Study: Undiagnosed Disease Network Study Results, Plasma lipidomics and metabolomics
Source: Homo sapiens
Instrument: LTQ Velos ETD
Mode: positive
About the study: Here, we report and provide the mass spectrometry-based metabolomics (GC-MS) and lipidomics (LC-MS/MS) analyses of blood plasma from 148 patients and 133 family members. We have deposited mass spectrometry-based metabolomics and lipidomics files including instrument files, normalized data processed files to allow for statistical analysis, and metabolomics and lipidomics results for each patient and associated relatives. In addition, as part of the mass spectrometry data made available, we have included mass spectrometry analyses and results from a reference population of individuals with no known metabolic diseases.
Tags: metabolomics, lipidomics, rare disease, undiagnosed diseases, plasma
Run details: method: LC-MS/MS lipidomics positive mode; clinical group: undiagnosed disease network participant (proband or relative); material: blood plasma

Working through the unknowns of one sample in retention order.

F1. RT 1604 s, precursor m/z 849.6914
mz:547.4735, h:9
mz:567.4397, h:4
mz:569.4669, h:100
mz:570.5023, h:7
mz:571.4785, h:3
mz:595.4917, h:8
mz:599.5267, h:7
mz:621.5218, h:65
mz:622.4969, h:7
Ion formula C53H94NaO6+; adduct and structure open. A better scan would help confirm this.

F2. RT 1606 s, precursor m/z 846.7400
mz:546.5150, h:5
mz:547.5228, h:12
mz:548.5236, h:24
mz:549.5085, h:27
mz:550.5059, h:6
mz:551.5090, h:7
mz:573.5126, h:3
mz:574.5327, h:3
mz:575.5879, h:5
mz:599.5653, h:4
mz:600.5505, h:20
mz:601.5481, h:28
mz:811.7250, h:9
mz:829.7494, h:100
Ion formula probably C53H98NO6+. The selected precursor is its M+2 isotope peak.

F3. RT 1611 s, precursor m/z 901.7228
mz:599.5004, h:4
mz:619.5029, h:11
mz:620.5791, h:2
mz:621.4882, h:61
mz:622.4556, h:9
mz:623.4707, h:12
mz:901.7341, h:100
Ion formula probably C57H98NaO6+.
Peak assignments: m/z 619.5029 C40H68NaO3+ | m/z 621.4882 C41H65O4+ | m/z 622.4556 C38H63NaO5+• | m/z 901.7341 C57H98NaO6+ precursor
